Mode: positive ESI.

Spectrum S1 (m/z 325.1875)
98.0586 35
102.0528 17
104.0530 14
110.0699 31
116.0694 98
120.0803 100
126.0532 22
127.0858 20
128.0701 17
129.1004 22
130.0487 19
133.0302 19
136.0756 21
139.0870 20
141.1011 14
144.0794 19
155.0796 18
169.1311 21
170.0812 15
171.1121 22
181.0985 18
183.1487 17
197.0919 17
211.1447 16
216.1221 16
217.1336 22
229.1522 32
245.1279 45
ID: Tentative formulas, best first: C15H25N4O4+ (83% of fragment height). Low-mass fragments fit 144.0794 C10H10N+, 136.0756 C8H10NO+, 130.0487 C5H8NO3+, 120.0803 C8H10N+, 116.0694 C5H10NO2+, 110.0699 C5H8N3+. It comes off at 292 s.

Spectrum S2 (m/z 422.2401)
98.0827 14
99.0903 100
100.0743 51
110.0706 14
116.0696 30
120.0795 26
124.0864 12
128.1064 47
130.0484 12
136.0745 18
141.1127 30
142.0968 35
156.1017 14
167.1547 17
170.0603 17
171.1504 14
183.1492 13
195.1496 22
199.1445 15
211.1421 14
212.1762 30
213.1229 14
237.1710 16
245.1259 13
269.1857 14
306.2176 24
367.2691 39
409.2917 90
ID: Ion formula probably C20H32N5O5+. This spectrum alone may not be enough to confirm it. It comes off at 293 s.
Annotated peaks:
  99.0903: C5H11N2+
  100.0743: C5H10NO+
  110.0706: C5H8N3+
  116.0696: C5H10NO2+
  120.0795: C8H10N+
  124.0864: C6H10N3+
  128.1064: C7H14NO+
  130.0484: C5H8NO3+
  136.0745: C8H10NO+
  141.1127: C6H13N4+
  142.0968: C6H12N3O+
  156.1017: C8H14NO2+
  183.1492: C10H19N2O+
  211.1421: C11H19N2O2+
  213.1229: C10H17N2O3+
  245.1259: C14H17N2O2+
  269.1857: C14H25N2O3+

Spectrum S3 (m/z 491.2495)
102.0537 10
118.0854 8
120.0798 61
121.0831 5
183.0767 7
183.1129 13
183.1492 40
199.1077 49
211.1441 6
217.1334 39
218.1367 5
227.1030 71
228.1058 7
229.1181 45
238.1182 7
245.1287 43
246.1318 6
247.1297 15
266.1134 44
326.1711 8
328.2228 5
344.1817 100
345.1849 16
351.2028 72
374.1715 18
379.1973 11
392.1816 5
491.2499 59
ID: Ion formula probably C24H35N4O7+. A better scan would help confirm this. It comes off at 294 s.
Annotated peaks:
  102.0537: C4H8NO2+
  118.0854: C5H12NO2+
  120.0798: C8H10N+
  183.1129: C9H15N2O2+
  183.1492: C10H19N2O+
  199.1077: C9H15N2O3+
  211.1441: C11H19N2O2+
  217.1334: C13H17N2O+
  227.1030: C13H13N3O+•
  229.1181: C10H17N2O4+
  491.2499: C24H35N4O7+ (precursor)

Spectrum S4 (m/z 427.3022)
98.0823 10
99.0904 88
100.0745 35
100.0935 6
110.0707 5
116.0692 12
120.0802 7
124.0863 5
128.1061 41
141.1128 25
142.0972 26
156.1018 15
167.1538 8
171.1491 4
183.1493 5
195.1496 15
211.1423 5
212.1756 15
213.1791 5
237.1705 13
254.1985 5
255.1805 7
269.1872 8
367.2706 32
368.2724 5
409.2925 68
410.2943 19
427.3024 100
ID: Likely leupeptin, CC(=O)NC(CC(C)C)C(=O)NC(CC(C)C)C(=O)NC(C=O)CCCNC(=N)N or a close isomer (C20H38N6O4, [M+H]+). Likely class: Carboxylic acids and derivatives. It comes off at 296 s.
Annotated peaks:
  99.0904: C5H11N2+
  100.0745: C5H10NO+
  110.0707: C5H8N3+
  116.0692: C5H10NO2+
  120.0802: C8H10N+
  124.0863: C6H10N3+
  128.1061: C7H14NO+
  141.1128: C6H13N4+
  142.0972: C6H12N3O+
  156.1018: C8H14NO2+
  167.1538: C10H19N2+
  171.1491: C9H19N2O+
  211.1423: C11H19N2O2+
  255.1805: C12H23N4O2+
  367.2706: C19H35N4O3+ loss of CH4N2O
  427.3024: C20H39N6O4+ (precursor)
Possible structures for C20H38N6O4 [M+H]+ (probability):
  leupeptin, CC(=O)NC(CC(C)C)C(=O)NC(CC(C)C)C(=O)NC(C=O)CCCNC(=N)N 0.24
  Acetyl-leucyl-isoleucyl-argininal, CCC(C)C(NC(=O)C(CC(C)C)NC(C)=O)C(=O)NC(C=O)CCCNC(=N)N 0.03
  something else 0.73

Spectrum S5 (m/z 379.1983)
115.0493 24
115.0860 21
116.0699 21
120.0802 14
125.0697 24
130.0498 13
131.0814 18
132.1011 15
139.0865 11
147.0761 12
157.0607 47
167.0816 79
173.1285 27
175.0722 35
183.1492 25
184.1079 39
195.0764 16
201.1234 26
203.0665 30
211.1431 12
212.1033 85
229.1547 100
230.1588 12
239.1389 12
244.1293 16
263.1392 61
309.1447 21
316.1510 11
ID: Low-mass fragments fit 139.0865 C7H11N2O+, 130.0498 C5H8NO3+, 120.0802 C8H10N+, 116.0699 C5H10NO2+, 115.0860 C5H11N2O+. It comes off at 298 s.

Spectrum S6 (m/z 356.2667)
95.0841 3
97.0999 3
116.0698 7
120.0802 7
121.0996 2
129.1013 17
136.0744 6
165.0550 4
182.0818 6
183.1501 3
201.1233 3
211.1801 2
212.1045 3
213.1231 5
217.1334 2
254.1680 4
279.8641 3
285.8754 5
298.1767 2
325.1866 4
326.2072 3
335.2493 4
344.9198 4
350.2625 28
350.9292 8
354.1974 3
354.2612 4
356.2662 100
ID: Low-mass fragments fit 120.0802 C8H10N+, 116.0698 C5H10NO2+, 97.0999 C7H13+. It comes off at 300 s.

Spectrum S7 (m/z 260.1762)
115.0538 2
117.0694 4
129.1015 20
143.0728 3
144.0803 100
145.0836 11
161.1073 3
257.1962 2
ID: Ion formula probably C15H22N3O+. It comes off at 300 s.
Annotated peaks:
  117.0694: C9H9+
  144.0803: C10H10N+

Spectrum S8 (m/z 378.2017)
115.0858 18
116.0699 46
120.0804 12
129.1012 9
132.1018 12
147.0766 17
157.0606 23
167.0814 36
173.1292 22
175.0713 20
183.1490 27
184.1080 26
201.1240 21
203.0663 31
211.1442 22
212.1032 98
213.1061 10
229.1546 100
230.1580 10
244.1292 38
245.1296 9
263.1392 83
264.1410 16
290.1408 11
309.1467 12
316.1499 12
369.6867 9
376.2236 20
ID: Ion formula probably C19H28N3O5+. A better scan would help confirm this. It comes off at 301 s.
Annotated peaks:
  115.0858: C5H11N2O+
  116.0699: C5H10NO2+
  120.0804: C8H10N+
  132.1018: C6H14NO2+
  147.0766: C5H11N2O3+
  157.0606: C6H9N2O3+
  167.0814: C8H11N2O2+
  175.0713: C6H11N2O4+
  183.1490: C10H19N2O+
  201.1240: C12H15N3+•
  203.0663: C7H11N2O5+
  211.1442: C11H19N2O2+
  212.1032: C11H16O4+•
  229.1546: C11H21N2O3+
  290.1408: C19H18N2O+•
  309.1467: C18H19N3O2+•
  316.1499: C18H22NO4+ loss of CH6N2O

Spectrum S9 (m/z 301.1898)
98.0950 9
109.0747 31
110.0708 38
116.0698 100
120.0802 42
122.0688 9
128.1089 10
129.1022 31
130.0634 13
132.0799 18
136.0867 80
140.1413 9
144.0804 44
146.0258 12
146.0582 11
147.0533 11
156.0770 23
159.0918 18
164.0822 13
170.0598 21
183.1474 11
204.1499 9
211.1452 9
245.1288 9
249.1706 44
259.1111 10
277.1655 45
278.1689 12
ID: Low-mass fragments fit 144.0804 C10H10N+, 140.1413 C9H18N+, 132.0799 C9H10N+, 120.0802 C8H10N+, 116.0698 C5H10NO2+, 109.0747 C6H9N2+, 98.0950 C6H12N+. It comes off at 302 s.

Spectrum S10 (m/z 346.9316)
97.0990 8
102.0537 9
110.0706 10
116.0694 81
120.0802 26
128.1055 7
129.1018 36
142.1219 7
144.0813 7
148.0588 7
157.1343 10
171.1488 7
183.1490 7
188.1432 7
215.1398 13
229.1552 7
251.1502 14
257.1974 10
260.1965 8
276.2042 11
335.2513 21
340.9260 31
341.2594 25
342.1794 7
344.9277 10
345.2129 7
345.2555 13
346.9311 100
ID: Low-mass fragments fit 120.0802 C8H10N+, 116.0694 C5H10NO2+, 102.0537 C4H8NO2+. It comes off at 302 s.

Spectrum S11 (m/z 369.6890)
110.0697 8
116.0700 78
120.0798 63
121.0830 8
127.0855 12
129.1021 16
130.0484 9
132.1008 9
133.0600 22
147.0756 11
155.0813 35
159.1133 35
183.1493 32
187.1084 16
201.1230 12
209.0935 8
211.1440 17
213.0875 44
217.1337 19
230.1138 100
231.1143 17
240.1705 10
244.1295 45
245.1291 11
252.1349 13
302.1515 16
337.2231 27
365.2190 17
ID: Low-mass fragments fit 130.0484 C5H8NO3+, 120.0798 C8H10N+, 116.0700 C5H10NO2+. It comes off at 303 s.

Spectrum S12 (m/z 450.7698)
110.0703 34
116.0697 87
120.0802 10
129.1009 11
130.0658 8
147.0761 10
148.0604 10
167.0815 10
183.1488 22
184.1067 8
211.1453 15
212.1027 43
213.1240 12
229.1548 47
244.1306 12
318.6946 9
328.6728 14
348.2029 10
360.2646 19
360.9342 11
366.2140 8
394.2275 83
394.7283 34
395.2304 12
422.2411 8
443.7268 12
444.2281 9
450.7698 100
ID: Low-mass fragments fit 120.0802 C8H10N+, 116.0697 C5H10NO2+. It comes off at 303 s.

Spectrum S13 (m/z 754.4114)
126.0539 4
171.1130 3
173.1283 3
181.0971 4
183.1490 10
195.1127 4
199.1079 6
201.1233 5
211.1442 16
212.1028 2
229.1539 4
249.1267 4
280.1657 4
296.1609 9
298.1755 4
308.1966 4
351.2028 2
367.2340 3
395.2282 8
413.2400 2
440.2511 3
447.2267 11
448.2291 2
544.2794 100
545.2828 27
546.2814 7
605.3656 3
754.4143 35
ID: Likely formula C35H59N7O9S ([M+H]+, ion C35H60N7O9S+). It comes off at 304 s.
Annotated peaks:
  126.0539: C6H8NO2+
  183.1490: C10H19N2O+
  201.1233: C9H17N2O3+
  211.1442: C11H19N2O2+
  229.1539: C11H21N2O3+
  754.4143: C35H60N7O9S+ (precursor)
Possible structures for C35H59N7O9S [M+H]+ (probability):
  CCC(C)C(NC(=O)C1CCCN1)C(=O)N1CCCC1C(=O)N1CCCC1C(=O)NC(C(=O)NC(C(=O)NC(CCSC)C(=O)O)C(C)C)C(C)O (in silico) 0.11
  something else 0.89

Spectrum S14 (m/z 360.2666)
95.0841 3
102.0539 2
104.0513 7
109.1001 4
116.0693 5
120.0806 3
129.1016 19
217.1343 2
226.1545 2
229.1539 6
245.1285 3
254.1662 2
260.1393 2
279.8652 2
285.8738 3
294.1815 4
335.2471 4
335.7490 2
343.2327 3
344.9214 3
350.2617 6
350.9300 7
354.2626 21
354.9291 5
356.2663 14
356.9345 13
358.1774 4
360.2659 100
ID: Low-mass fragments fit 120.0806 C8H10N+, 116.0693 C5H10NO2+, 109.1001 C8H13+, 102.0539 C4H8NO2+. It comes off at 305 s.

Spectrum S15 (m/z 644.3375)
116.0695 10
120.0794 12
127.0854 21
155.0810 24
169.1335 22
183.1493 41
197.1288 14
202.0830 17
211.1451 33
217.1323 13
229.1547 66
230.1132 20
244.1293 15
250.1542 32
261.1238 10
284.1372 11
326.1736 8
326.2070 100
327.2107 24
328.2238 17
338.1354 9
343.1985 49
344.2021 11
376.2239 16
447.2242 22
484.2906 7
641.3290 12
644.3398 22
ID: Low-mass fragments fit 169.1335 C9H17N2O+, 120.0794 C8H10N+, 116.0695 C5H10NO2+. It comes off at 307 s.

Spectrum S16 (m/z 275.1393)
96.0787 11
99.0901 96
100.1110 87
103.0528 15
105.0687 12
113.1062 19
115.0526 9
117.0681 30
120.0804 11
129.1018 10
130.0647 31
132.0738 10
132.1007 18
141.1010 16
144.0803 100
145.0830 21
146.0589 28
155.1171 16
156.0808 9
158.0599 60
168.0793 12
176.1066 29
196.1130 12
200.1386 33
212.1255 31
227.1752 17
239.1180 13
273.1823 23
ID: Tentative formulas, best first: C15H19N2O3+ (83% of fragment height). If right, neutral C15H18N2O3, [M+H]+. If C15H19N2O3+: assigned ions: 239.1180 C15H15N2O+, 176.1066 C11H14NO+, 168.0793 C12H10N+, 158.0599 C10H8NO+, 156.0808 C11H10N+, 155.1171 C8H15N2O+, 146.0589 C9H8NO+, 144.0803 C10H10N+, 141.1010 C7H13N2O+, 132.1007 C6H14NO2+, 130.0647 C9H8N+, 120.0804 C8H10N+, 117.0681 C9H9+, 115.0526 C9H7+, 113.1062 C6H13N2+, 105.0687 C8H9+, 103.0528 C8H7+, 100.1110 C6H14N+, 99.0901 C5H11N2+. Precursor loses 2 H2O to 239.1180. It comes off at 308 s.

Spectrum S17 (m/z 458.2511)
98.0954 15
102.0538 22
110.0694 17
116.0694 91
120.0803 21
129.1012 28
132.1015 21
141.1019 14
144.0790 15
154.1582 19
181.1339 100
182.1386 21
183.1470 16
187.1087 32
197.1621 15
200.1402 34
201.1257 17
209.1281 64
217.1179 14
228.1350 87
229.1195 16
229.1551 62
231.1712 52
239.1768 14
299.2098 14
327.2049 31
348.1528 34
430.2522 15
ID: Precursor loses CO to 430.2522. Low-mass fragments fit 154.1582 C10H20N+, 141.1019 C7H13N2O+, 132.1015 C6H14NO2+, 120.0803 C8H10N+, 116.0694 C5H10NO2+, 102.0538 C4H8NO2+, 98.0954 C6H12N+. It comes off at 312 s.

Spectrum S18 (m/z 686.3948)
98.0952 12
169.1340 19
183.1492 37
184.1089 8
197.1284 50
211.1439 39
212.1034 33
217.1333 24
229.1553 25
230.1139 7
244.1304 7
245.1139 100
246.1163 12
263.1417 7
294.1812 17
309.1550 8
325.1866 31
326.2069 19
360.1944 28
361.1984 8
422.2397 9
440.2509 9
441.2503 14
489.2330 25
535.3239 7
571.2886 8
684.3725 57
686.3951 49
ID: Ion formula probably C33H52N9O7+. A better scan would help confirm this. It comes off at 312 s.
Annotated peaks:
  98.0952: C6H12N+
  183.1492: C10H19N2O+
  197.1284: C10H17N2O2+
  211.1439: C11H19N2O2+
  217.1333: C13H17N2O+
  229.1553: C14H19N3+•
  230.1139: C10H12N7+
  263.1417: C19H19O+
  441.2503: C26H35NO5+•
  489.2330: C24H33N4O7+
  686.3951: C33H52N9O7+ (precursor)
Possible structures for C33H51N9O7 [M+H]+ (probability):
  CCC(C)C(NC(=O)C1CCCN1C(=O)C(Cc1ccccc1)NC(=O)C1CCCN1C(=O)CNC(=O)C(N)CCCNC(=N)N)C(=O)O 0.28
  something else 0.72

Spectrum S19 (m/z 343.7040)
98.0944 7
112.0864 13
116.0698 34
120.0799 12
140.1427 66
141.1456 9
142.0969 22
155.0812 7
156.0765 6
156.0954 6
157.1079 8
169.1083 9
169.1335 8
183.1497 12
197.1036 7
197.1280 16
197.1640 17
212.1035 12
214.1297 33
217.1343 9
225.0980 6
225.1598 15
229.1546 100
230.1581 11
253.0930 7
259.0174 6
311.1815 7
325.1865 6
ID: Low-mass fragments fit 140.1427 C9H18N+, 120.0799 C8H10N+, 116.0698 C5H10NO2+. It comes off at 313 s.

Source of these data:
Species: Photorhabdus or Xenorhabdus
Instrument: impact
Preparation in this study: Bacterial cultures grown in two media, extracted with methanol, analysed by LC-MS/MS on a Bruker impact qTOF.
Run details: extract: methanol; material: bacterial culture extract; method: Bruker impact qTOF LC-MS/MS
Project: PhotoXeno Thai screen
Tags: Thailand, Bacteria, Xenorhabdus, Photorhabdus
